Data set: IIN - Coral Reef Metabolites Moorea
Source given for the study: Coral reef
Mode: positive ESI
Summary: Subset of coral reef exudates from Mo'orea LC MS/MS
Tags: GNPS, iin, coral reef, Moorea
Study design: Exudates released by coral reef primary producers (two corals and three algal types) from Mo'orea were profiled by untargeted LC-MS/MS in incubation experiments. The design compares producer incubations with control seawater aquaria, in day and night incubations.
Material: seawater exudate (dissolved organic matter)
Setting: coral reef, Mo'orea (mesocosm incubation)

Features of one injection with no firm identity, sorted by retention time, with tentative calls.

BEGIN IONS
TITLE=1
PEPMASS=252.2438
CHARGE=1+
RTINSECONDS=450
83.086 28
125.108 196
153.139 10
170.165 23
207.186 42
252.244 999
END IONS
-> [M+H]+ of C15H29N3; best candidate, uncertain: 2,3-dicyclohexyl-1,1-dimethylguanidine, CN(C)C(=NC1CCCCC1)NC1CCCCC1. Likely class: Organonitrogen compounds.
Structure candidates for C15H29N3 [M+H]+, most likely first: 2,3-dicyclohexyl-1,1-dimethylguanidine, CN(C)C(=NC1CCCCC1)NC1CCCCC1 0.51; other 0.49
Assigned peaks: 83.086: C6H11+; 125.108: C7H13N2+; 153.139: C9H17N2+; 170.165: C9H20N3+; 207.186: C13H23N2+; 252.244: C15H30N3+ precursor

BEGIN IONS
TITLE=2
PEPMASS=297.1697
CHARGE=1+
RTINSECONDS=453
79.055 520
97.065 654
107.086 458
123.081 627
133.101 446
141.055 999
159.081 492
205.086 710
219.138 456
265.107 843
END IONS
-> C16H25O5+; most likely C16H24O5 as [M+H]+. No structure assigned.
Assigned peaks: 79.055: C6H7+; 97.065: C6H9O+; 107.086: C8H11+; 123.081: C8H11O+; 133.101: C10H13+; 141.055: C7H9O3+; 159.081: C11H11O+; 219.138: C14H19O2+

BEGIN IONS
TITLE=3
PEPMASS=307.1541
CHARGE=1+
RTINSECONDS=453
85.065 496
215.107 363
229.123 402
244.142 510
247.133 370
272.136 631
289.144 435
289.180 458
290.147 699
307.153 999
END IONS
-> Composition C17H23O5+; not identified further.
Assigned peaks: 85.065: C5H9O+; 215.107: C14H15O2+; 229.123: C15H17O2+; 247.133: C15H19O3+; 289.144: C17H21O4+; 307.153: C17H23O5+ precursor

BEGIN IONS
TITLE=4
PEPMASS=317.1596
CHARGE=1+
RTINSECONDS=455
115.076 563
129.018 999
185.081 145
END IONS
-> Ion formula probably C15H25O7+.
Assigned peaks: 115.076: C6H11O2+; 129.018: C5H5O4+; 185.081: C9H13O4+

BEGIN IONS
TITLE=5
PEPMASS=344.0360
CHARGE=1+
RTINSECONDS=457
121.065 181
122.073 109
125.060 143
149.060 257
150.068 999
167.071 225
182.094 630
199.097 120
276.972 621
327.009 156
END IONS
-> Precursor loses NH3 to 327.009. Low-mass fragments fit 125.060 C7H9O2+, 121.065 C8H9O+. Ranked ion formulas (unconfirmed): C14H15ClNO5S+ 0.38. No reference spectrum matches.

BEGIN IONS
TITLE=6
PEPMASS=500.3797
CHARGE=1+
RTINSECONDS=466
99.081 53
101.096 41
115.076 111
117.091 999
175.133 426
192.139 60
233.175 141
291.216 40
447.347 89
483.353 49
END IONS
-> [M+NH4]+ of C24H50O9, probably PPG (8), CC(O)COC(C)COC(C)COC(C)COC(C)COC(C)COC(C)COC(C)CO. Likely class: Organooxygen compounds.
Structure candidates for C24H50O9 [M+NH4]+, most likely first: PPG (8), CC(O)COC(C)COC(C)COC(C)COC(C)COC(C)COC(C)COC(C)CO 0.76; OCCCOCCCOCCCOCCCOCCCOCCCOCCCOCCCO 0.05; CC(O)COC(C)COC(C)COC(C)COCC(C)OCC(C)OCC(C)OCC(C)O 0.04; other 0.15
Assigned peaks: 99.081: C6H11O+; 101.096: C6H13O+; 115.076: C6H11O2+; 117.091: C6H13O2+; 175.133: C9H19O3+; 192.139: C12H18NO+; 233.175: C12H25O4+; 483.353: C24H51O9+

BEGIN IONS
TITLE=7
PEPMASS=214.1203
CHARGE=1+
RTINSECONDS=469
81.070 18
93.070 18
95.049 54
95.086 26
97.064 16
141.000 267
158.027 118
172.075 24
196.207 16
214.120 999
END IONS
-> Low-mass fragments fit 95.086 C7H11+, 95.049 C6H7O+, 93.070 C7H9+, 81.070 C6H9+. No formula scored well. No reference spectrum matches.

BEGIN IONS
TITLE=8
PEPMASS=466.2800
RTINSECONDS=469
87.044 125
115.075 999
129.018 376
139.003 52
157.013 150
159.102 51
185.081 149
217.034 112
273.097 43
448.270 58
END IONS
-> Ion formula probably C25H40NO7+. This scan alone may not settle the call.
Assigned peaks: 87.044: C4H7O2+; 115.075: C6H11O2+; 129.018: C5H5O4+; 157.013: C6H5O5+; 159.102: C8H15O3+; 185.081: C9H13O4+; 217.034: C8H9O7+; 273.097: C12H17O7+; 448.270: C25H38NO6+

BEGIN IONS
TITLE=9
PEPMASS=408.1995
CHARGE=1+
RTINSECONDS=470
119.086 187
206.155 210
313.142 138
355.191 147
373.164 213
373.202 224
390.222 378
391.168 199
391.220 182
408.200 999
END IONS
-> C19H31NNaO7+; most likely C19H31NO7 as [M+Na]+. No structure assigned. This ion alone may not settle the call.
Assigned peaks: 119.086: C9H11+; 206.155: C13H20NO+; 408.200: C19H31NNaO7+ precursor

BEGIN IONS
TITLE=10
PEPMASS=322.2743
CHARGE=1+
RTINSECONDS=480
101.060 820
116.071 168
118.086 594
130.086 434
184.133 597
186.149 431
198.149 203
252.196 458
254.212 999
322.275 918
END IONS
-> C20H36NO2+; most likely C20H35NO2 as [M+H]+. No structure assigned.
Assigned peaks: 101.060: C5H9O2+; 116.071: C5H10NO2+; 118.086: C5H12NO2+; 130.086: C6H12NO2+; 184.133: C10H18NO2+; 186.149: C10H20NO2+; 198.149: C11H20NO2+; 252.196: C15H26NO2+; 254.212: C15H28NO2+; 322.275: C20H36NO2+ precursor

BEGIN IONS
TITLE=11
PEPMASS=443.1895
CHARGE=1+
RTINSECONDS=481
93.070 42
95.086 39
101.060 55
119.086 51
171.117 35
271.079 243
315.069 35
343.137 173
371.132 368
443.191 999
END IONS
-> Low-mass fragments fit 171.117 C13H15+, 119.086 C9H11+, 101.060 C5H9O2+, 95.086 C7H11+, 93.070 C7H9+. Ranked ion formulas (unconfirmed): C25H31O5S+ 0.48; C19H32NaO10+ 0.48. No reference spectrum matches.

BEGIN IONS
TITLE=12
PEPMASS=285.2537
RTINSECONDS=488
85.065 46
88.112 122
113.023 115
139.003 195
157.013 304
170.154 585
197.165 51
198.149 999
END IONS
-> [M+H]+ of C16H32N2O2; best candidate, uncertain: N,N'-dipentylhexanediamide, CCCCCNC(=O)CCCCC(=O)NCCCCC. Likely class: Fatty Acyls.
Structure candidates for C16H32N2O2 [M+H]+, most likely first: N,N'-dipentylhexanediamide, CCCCCNC(=O)CCCCC(=O)NCCCCC 0.56; N,N'-bis(3-methylbutyl)hexanediamide, CC(C)CCNC(=O)CCCCC(=O)NCCC(C)C 0.06; other 0.38
Assigned peaks: 85.065: C5H9O+; 88.112: C5H14N+; 170.154: C10H20NO+; 197.165: C11H21N2O+; 198.149: C11H20NO2+

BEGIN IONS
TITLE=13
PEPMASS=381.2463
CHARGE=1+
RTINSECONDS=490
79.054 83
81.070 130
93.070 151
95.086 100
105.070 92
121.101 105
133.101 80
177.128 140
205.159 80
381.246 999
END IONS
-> Ranked ion formulas (unconfirmed): C22H37O3S+ 0.55. If C22H37O3S+: fragment formulas: 205.159 C14H21O+, 177.128 C12H17O+, 133.101 C10H13+, 121.101 C9H13+, 105.070 C8H9+, 95.086 C7H11+, 93.070 C7H9+, 81.070 C6H9+, 79.054 C6H7+. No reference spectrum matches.

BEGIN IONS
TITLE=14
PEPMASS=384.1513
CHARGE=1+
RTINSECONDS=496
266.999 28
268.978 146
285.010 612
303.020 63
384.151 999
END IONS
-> Likely siloxane background ion.

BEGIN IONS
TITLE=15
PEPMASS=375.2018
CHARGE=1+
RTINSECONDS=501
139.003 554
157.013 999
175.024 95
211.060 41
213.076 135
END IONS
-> C18H31O8+; most likely C18H30O8 as [M+H]+. No structure assigned. Likely class: Carboxylic acids and derivatives.
Assigned peaks: 157.013: C6H5O5+; 175.024: C6H7O6+; 213.076: C10H13O5+

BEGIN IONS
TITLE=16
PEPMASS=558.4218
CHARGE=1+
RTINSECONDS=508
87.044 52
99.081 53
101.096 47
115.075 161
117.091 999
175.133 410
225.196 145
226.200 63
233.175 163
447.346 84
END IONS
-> [M+NH4]+ of C27H56O10; best candidate, uncertain: PPG (9), CC(O)COC(C)COC(C)COC(C)COC(C)COC(C)COC(C)COC(C)COC(C)CO. Likely class: Organooxygen compounds.
Structure candidates for C27H56O10 [M+NH4]+, most likely first: PPG (9), CC(O)COC(C)COC(C)COC(C)COC(C)COC(C)COC(C)COC(C)COC(C)CO 0.65; other 0.35
Assigned peaks: 87.044: C4H7O2+; 99.081: C6H11O+; 101.096: C6H13O+; 115.075: C6H11O2+; 117.091: C6H13O2+; 175.133: C9H19O3+; 233.175: C12H25O4+

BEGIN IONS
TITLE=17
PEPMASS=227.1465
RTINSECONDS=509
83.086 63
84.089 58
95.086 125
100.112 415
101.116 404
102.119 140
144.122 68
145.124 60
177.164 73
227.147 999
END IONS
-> Composition C13H23OS+; not identified further. This scan alone may not settle the call.

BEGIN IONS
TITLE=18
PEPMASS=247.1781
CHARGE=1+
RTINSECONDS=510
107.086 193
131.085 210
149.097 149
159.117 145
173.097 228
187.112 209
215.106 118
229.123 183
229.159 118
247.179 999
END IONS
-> Composition C13H24N2NaO+; not identified further. Likely class: Organic carbonic acids and derivatives. This ion alone may not settle the call.
Assigned peaks: 107.086: C8H11+; 131.085: C10H11+; 149.097: C10H13O+; 159.117: C12H15+; 247.179: C13H24N2NaO+ precursor

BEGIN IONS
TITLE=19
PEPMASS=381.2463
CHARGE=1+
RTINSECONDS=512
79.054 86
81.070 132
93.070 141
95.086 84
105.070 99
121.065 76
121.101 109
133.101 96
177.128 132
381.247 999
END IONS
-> Ranked ion formulas (unconfirmed): C22H37O3S+ 0.55. If C22H37O3S+: fragments: 177.128 C12H17O+, 133.101 C10H13+, 121.101 C9H13+, 121.065 C8H9O+, 105.070 C8H9+, 95.086 C7H11+, 93.070 C7H9+, 81.070 C6H9+, 79.054 C6H7+. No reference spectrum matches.

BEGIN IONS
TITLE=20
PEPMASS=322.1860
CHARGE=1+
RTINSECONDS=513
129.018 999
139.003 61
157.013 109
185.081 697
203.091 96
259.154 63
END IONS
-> [M+NH4]+ of C14H24O7; a weak lead is 1,3-Dibutyl citrate, CCCCOC(=O)CC(O)(CC(=O)OCCCC)C(=O)O or something close to it. Likely class: Carboxylic acids and derivatives.
Structure candidates for C14H24O7 [M+NH4]+, most likely first: 1,3-Dibutyl citrate, CCCCOC(=O)CC(O)(CC(=O)OCCCC)C(=O)O 0.28; 5-butoxy-3-butoxycarbonyl-3-hydroxy-5-oxopentanoic acid, CCCCOC(=O)CC(O)(CC(=O)O)C(=O)OCCCC 0.09; other 0.63
Assigned peaks: 129.018: C5H5O4+; 157.013: C6H5O5+; 203.091: C9H15O5+; 259.154: C13H23O5+

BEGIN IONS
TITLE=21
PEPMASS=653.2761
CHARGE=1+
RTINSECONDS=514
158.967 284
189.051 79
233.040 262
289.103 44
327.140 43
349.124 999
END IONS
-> Ranked ion formulas (unconfirmed): C29H50O12PS+ 0.66. Top candidate: [M+H]+ of C29H49O12PS. If C29H50O12PS+: fragments: 327.140 C13H28O5PS+, 233.040 C9H14O3PS+. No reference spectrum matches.

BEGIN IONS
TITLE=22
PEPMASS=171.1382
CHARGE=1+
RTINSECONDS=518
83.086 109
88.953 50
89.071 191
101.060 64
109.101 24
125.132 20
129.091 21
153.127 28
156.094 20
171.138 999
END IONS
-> C10H19O2+; most likely C10H18O2 as [M+H]+. No structure assigned.
Assigned peaks: 83.086: C6H11+; 101.060: C5H9O2+; 109.101: C8H13+; 125.132: C9H17+; 129.091: C7H13O2+; 153.127: C10H17O+; 171.138: C10H19O2+ precursor

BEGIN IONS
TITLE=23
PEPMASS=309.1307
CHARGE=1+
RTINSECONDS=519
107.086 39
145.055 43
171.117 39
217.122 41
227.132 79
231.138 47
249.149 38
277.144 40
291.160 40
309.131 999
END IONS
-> Ion formula probably C14H22NaO6+. This ion alone may not settle the call.
Assigned peaks: 107.086: C8H11+; 171.117: C13H15+; 217.122: C14H17O2+; 309.131: C14H22NaO6+ precursor

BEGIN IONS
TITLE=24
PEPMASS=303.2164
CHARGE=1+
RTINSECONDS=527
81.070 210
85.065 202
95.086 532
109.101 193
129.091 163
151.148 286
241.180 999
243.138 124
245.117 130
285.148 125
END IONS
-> Ion formula probably C16H31O5+.
Assigned peaks: 81.070: C6H9+; 85.065: C5H9O+; 95.086: C7H11+; 109.101: C8H13+; 129.091: C7H13O2+; 151.148: C11H19+; 241.180: C14H25O3+

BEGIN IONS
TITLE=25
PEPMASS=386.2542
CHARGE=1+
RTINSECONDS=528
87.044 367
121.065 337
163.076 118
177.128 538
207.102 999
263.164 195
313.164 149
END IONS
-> [M+NH4]+ of C20H32O6, probably Cc1cc(CCC(=O)OCCOCCOCCO)cc(C(C)(C)C)c1O. Likely class: Benzene and substituted derivatives.
Structure candidates for C20H32O6 [M+NH4]+, most likely first: Cc1cc(CCC(=O)OCCOCCOCCO)cc(C(C)(C)C)c1O 0.80; other 0.20
Assigned peaks: 87.044: C4H7O2+; 121.065: C8H9O+; 163.076: C10H11O2+; 177.128: C12H17O+ (piece *Cc1cc(C)c(O)c(C(C)(C)C)c1); 207.102: C12H15O3+; 313.164: C16H25O6+ (piece *c1cc(CCC(=O)OCCOCCOCCO)cc(C)c1O)

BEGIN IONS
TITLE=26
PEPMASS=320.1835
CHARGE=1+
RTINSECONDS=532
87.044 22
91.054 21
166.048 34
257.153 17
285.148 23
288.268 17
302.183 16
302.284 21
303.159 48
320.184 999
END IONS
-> C16H27NNaO4+; most likely C16H27NO4 as [M+Na]+. No structure assigned. This scan alone may not settle the call.
Assigned peaks: 87.044: C4H7O2+; 91.054: C7H7+; 166.048: C6H9NNaO3+; 320.184: C16H27NNaO4+ precursor

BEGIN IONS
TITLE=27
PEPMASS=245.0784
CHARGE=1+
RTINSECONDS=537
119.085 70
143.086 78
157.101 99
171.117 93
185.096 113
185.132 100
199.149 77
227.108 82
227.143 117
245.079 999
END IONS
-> Ion formula probably C12H14NaO4+.

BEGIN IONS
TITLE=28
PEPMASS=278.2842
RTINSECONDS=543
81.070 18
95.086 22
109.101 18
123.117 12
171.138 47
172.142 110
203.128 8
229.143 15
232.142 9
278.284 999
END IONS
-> Ion formula probably C19H36N+.

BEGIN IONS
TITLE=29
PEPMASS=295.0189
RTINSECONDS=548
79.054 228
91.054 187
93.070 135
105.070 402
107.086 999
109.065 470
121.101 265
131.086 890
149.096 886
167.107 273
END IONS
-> Low-mass fragments fit 93.070 C7H9+, 91.054 C7H7+, 79.054 C6H7+. Commonly read as 91.054 (benzyl or tropylium), though other structures fit. No formula scored well. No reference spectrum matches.

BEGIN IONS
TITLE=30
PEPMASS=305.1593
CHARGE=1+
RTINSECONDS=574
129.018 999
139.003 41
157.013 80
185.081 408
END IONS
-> [M+H]+ of C14H24O7; a weak lead is 1,3-Dibutyl citrate, CCCCOC(=O)CC(O)(CC(=O)OCCCC)C(=O)O or something close to it. Likely class: Carboxylic acids and derivatives.
Assigned peaks: 129.018: C5H5O4+; 157.013: C6H5O5+; 185.081: C9H13O4+

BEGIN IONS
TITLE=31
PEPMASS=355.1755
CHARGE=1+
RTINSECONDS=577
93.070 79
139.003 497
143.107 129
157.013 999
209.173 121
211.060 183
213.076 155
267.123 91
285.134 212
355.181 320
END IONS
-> Ranked ion formulas (unconfirmed): C18H27O7+ 0.60. Top candidate: [M+H]+ of C18H26O7. If C18H27O7+: fragments: 285.134 C14H21O6+, 267.123 C14H19O5+, 213.076 C10H13O5+, 211.060 C10H11O5+, 157.013 C6H5O5+, 143.107 C8H15O2+, 93.070 C7H9+. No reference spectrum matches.

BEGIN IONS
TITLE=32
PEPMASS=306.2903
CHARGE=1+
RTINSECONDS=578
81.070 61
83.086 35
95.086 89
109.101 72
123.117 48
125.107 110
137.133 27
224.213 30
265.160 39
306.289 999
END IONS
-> Ranked ion formulas (unconfirmed): C19H36N3+ 0.69. If C19H36N3+: peaks explained: 224.213 C13H26N3+, 137.133 C10H17+, 125.107 C7H13N2+, 123.117 C9H15+, 109.101 C8H13+, 95.086 C7H11+, 83.086 C6H11+, 81.070 C6H9+. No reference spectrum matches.

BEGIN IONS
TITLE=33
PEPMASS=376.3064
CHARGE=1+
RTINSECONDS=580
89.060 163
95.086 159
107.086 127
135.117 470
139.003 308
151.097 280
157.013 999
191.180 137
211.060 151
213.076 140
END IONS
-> C20H42NO5+; most likely C20H38O5 as [M+NH4]+. No structure assigned.

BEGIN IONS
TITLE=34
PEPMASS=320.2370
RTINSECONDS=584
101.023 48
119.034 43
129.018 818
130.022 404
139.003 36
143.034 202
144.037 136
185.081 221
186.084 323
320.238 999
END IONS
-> Low-mass fragments fit 119.034 C4H7O4+, 101.023 C4H5O3+. No formula scored well. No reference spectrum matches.
